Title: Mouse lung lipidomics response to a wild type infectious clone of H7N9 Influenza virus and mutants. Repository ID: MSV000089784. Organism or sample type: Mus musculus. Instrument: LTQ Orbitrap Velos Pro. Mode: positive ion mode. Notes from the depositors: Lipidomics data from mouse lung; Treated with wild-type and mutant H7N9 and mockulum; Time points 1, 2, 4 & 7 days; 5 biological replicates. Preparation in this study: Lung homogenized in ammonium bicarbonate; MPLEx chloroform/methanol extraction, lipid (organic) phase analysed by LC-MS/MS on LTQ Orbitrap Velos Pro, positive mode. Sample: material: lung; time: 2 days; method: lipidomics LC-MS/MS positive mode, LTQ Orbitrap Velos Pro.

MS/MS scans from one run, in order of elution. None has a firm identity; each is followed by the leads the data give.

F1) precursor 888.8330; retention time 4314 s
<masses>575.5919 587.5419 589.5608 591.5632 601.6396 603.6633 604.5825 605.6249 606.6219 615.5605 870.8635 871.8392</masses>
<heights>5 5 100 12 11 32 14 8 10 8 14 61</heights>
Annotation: Ion formula probably C57H110NO5+.

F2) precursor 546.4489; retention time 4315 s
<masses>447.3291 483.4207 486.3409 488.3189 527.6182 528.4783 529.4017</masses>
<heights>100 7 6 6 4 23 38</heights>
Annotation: Ion formula probably C34H60NO4+. A better scan would help confirm this. Much of the strong signal is not assigned to this ion.

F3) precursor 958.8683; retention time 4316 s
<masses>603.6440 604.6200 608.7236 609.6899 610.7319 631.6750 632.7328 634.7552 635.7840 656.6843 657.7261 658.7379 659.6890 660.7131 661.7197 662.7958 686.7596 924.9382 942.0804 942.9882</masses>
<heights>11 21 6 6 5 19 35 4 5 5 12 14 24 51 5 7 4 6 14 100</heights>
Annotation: Ion formula probably C61H114NO6+. The selected precursor is its M+2 isotope peak.
